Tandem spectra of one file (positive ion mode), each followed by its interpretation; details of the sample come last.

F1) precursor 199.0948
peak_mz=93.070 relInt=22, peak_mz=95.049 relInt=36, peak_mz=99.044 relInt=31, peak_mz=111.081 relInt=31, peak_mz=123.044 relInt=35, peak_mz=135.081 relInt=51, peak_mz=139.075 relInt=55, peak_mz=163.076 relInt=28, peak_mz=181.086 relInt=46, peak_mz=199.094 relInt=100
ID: Small ions: 93.070 C7H9+. Retention time: 0.7 min.

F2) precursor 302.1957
peak_mz=62.060 relInt=7 annotation=C2H8NO+, peak_mz=81.070 relInt=6 annotation=C6H9+, peak_mz=102.091 relInt=100 annotation=C5H12NO+, peak_mz=103.095 relInt=5, peak_mz=123.117 relInt=27 annotation=C9H15+, peak_mz=302.196 relInt=53 annotation=C15H28NO5+ (precursor)
ID: [M+H]+ of C15H27NO5; best candidate, uncertain: CC1(C)CC(OC(=O)CCC(=O)O)CC(C)(C)N1CCO. Retention time: 0.7 min.
Ranked candidates for C15H27NO5 [M+H]+: CC1(C)CC(OC(=O)CCC(=O)O)CC(C)(C)N1CCO 0.66; CC1(C)CC(O)CC(C)(C)N1CCOC(=O)CCC(=O)O 0.05; CCON1C(C)(C)CC(OC(=O)CCC(=O)O)CC1(C)C 0.04; CC(O)N1C(C)(C)CC(OC(=O)CCC(=O)O)CC1(C)C 0.03; something else 0.22

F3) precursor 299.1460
peak_mz=87.044 relInt=22 annotation=C4H7O2+, peak_mz=89.060 relInt=2 annotation=C4H9O2+, peak_mz=99.044 relInt=2 annotation=C5H7O2+, peak_mz=131.070 relInt=6 annotation=C6H11O3+, peak_mz=133.086 relInt=1 annotation=C6H13O3+, peak_mz=167.070 relInt=3, peak_mz=219.123 relInt=9 annotation=C10H19O5+ (loss of C3H5NaO), peak_mz=237.133 relInt=3 annotation=C10H21O6+ (loss of C3H3Na), peak_mz=241.105 relInt=3 annotation=C10H18NaO5+ (loss of C3H6O), peak_mz=299.146 relInt=100 annotation=C13H24NaO6+ (precursor)
ID: Ion formula probably C13H24NaO6+. This scan alone may not settle the call. Retention time: 0.7 min.

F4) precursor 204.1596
peak_mz=55.018 relInt=19 annotation=C3H3O+, peak_mz=97.065 relInt=26 annotation=C6H9O+, peak_mz=109.065 relInt=100 annotation=C7H9O+ (loss of C3H13NO2), peak_mz=113.096 relInt=29 annotation=C7H13O+ (loss of C3H9NO2), peak_mz=125.096 relInt=20 annotation=C8H13O+ (loss of C2H9NO2), peak_mz=127.075 relInt=56 annotation=C7H11O2+ (loss of C3H11NO), peak_mz=139.076 relInt=18, peak_mz=141.091 relInt=25 annotation=C8H13O2+ (loss of C2H9NO), peak_mz=155.107 relInt=41 annotation=C9H15O2+ (loss of CH7NO), peak_mz=169.086 relInt=26
ID: Ion C10H22NO3+, likely [M+NH4]+ of C10H18O3; structure open. Retention time: 0.7 min.

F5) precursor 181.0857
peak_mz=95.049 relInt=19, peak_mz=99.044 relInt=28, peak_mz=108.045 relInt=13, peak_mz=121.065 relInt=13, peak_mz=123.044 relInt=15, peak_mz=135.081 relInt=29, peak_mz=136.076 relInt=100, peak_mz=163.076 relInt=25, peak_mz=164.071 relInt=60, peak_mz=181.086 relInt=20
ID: The ion is C10H13O3+. This scan alone may not settle the call. Some main peaks are unassigned, so the spectrum may be mixed. Retention time: 0.8 min.

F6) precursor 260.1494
peak_mz=74.097 relInt=15 annotation=C4H12N+, peak_mz=83.049 relInt=13 annotation=C5H7O+, peak_mz=95.049 relInt=15 annotation=C6H7O+, peak_mz=97.065 relInt=10 annotation=C6H9O+, peak_mz=99.044 relInt=13 annotation=C5H7O2+, peak_mz=109.065 relInt=10 annotation=C7H9O+, peak_mz=113.060 relInt=6 annotation=C6H9O2+, peak_mz=118.086 relInt=100 annotation=C5H12NO2+, peak_mz=125.060 relInt=18 annotation=C7H9O2+, peak_mz=165.091 relInt=6 annotation=C10H13O2+ (loss of C2H9NO3)
ID: Ion formula probably C12H22NO5+. This scan alone may not settle the call. Retention time: 0.8 min.
Ranked candidates: COC(=O)CC1CCC2NCC(O)COCC2O1 as [M+H]+ 0.07; CC(=O)OC1C=COC2COC(C)(C)OCC12 as [M+NH4]+ 0.04; something else 0.89

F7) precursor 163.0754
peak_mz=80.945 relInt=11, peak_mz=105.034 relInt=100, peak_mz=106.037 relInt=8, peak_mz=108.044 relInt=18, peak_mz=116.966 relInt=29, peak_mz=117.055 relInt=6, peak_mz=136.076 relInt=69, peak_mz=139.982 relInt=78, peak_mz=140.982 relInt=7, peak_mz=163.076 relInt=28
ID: The ion is C10H11O2+. Some main peaks are unassigned, so the spectrum may be mixed. Retention time: 0.8 min.

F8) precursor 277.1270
peak_mz=99.044 relInt=10 annotation=C5H7O2+, peak_mz=179.107 relInt=12, peak_mz=195.102 relInt=11, peak_mz=223.097 relInt=12, peak_mz=225.113 relInt=14, peak_mz=241.108 relInt=12, peak_mz=243.123 relInt=11, peak_mz=259.115 relInt=100 annotation=C10H20NaO6+ (loss of H2O), peak_mz=260.121 relInt=13, peak_mz=277.126 relInt=69 annotation=C10H22NaO7+ (precursor)
ID: Ion formula probably C10H22NaO7+. This scan alone may not settle the call. Retention time: 0.8 min.

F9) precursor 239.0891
peak_mz=59.050 relInt=18 annotation=C3H7O+, peak_mz=89.060 relInt=4 annotation=C4H9O2+, peak_mz=95.049 relInt=4 annotation=C6H7O+, peak_mz=99.044 relInt=3 annotation=C5H7O2+, peak_mz=105.034 relInt=37 annotation=C7H5O+, peak_mz=106.037 relInt=3, peak_mz=163.076 relInt=30 annotation=C10H11O2+ (loss of H5NaO3), peak_mz=164.079 relInt=3, peak_mz=221.080 relInt=5 annotation=C10H14NaO4+ (loss of H2O), peak_mz=239.089 relInt=100 annotation=C10H16NaO5+ (precursor)
ID: Ion formula probably C10H16NaO5+. This scan alone may not settle the call. Retention time: 0.8 min.

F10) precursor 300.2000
peak_mz=87.044 relInt=100 annotation=C4H7O2+, peak_mz=95.049 relInt=5 annotation=C6H7O+, peak_mz=99.044 relInt=6 annotation=C5H7O2+, peak_mz=125.096 relInt=5 annotation=C8H13O+, peak_mz=131.070 relInt=22 annotation=C6H11O3+, peak_mz=139.123 relInt=5, peak_mz=171.061 relInt=7, peak_mz=219.123 relInt=43 annotation=C10H19O5+ (loss of C2H11NO2), peak_mz=237.134 relInt=5 annotation=C10H21O6+ (loss of C2H9NO), peak_mz=241.105 relInt=7
ID: [M+NH4]+ of C12H26O7; best candidate, uncertain: Hexaethylene glycol, OCCOCCOCCOCCOCCOCCO. Retention time: 0.9 min.
Ranked candidates for C12H26O7 [M+NH4]+: Hexaethylene glycol, OCCOCCOCCOCCOCCOCCO 0.59; something else 0.41

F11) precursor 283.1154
peak_mz=87.044 relInt=4 annotation=C4H7O2+, peak_mz=89.060 relInt=5 annotation=C4H9O2+, peak_mz=99.044 relInt=5 annotation=C5H7O2+, peak_mz=107.086 relInt=3 annotation=C8H11+, peak_mz=121.028 relInt=6 annotation=C7H5O2+, peak_mz=125.096 relInt=6 annotation=C8H13O+, peak_mz=165.089 relInt=6 annotation=C8H14NaO2+, peak_mz=171.085 relInt=7, peak_mz=265.105 relInt=3 annotation=C12H18NaO5+ (loss of H2O), peak_mz=283.115 relInt=100 annotation=C12H20NaO6+ (precursor)
ID: Ion formula probably C12H20NaO6+. Retention time: 0.9 min.

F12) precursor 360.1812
peak_mz=95.049 relInt=6 annotation=C6H7O+, peak_mz=105.034 relInt=43 annotation=C7H5O+, peak_mz=123.044 relInt=13 annotation=C7H7O2+, peak_mz=129.018 relInt=29 annotation=C5H5O4+, peak_mz=140.047 relInt=51 annotation=C7H8O3+•, peak_mz=149.060 relInt=7 annotation=C9H9O2+, peak_mz=155.071 relInt=62 annotation=C8H11O3+, peak_mz=163.076 relInt=100 annotation=C10H11O2+, peak_mz=181.050 relInt=19 annotation=C9H9O4+, peak_mz=199.060 relInt=64 annotation=C9H11O5+
ID: Ion formula probably C20H26NO5+. Retention time: 1.0 min.
Ranked candidates for C20H22O5 [M+NH4]+: Di(propylene glycol) dibenzoate, CC(COCC(C)OC(=O)c1ccccc1)OC(=O)c1ccccc1 0.31; 2-(2-benzoyloxypropoxy)propyl benzoate, CC(COC(=O)c1ccccc1)OCC(C)OC(=O)c1ccccc1 0.10; 3-(3-benzoyloxypropoxy)propyl benzoate, O=C(OCCCOCCCOC(=O)c1ccccc1)c1ccccc1 0.09; 2-(1-benzoyloxypropan-2-yloxy)propyl benzoate, CC(COC(=O)c1ccccc1)OC(C)COC(=O)c1ccccc1 0.04; something else 0.46

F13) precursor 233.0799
peak_mz=87.044 relInt=40 annotation=C4H7O2+, peak_mz=95.049 relInt=59 annotation=C6H7O+, peak_mz=99.044 relInt=62 annotation=C5H7O2+, peak_mz=109.065 relInt=37 annotation=C7H9O+, peak_mz=127.075 relInt=31 annotation=C7H11O2+, peak_mz=137.060 relInt=29 annotation=C8H9O2+ (loss of C3H5NaO2), peak_mz=153.091 relInt=68 annotation=C9H13O2+ (loss of C2HNaO2), peak_mz=197.081 relInt=58 annotation=C10H13O4+ (loss of CHNa), peak_mz=199.097 relInt=58, peak_mz=233.079 relInt=100 annotation=C11H14NaO4+ (precursor)
ID: Ion formula probably C11H14NaO4+. This scan alone may not settle the call. Retention time: 1.0 min.

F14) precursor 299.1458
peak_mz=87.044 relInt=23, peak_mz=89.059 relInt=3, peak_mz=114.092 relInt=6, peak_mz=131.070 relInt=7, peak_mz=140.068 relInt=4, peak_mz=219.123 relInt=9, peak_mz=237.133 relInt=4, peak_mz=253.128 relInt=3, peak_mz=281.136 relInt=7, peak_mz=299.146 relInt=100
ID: Losses from the precursor: H2O to 281.136. Tentative formulas, best first: C10H23N2O8+ 0.80. Top candidate: [M+H]+ of C10H22N2O8. Assuming C10H23N2O8+: main product ions: 281.136 C10H21N2O7+, 131.070 C6H11O3+, 114.092 C6H12NO+, 89.059 C4H9O2+, 87.044 C4H7O2+. Retention time: 1.0 min.

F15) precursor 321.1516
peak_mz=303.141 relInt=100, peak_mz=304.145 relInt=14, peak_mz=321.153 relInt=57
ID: Losses from the precursor: H2O to 303.141. Tentative formulas, best first: C18H25O3S+ 0.30. Retention time: 1.1 min.

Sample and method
Sample origin: Homo sapiens
MS platform: Q Exactive
Sample: material: arm skin swab; time: day 0; extract: ethanol-water (9:1); method: C18 reverse phase, positive ESI, Q Exactive
MassIVE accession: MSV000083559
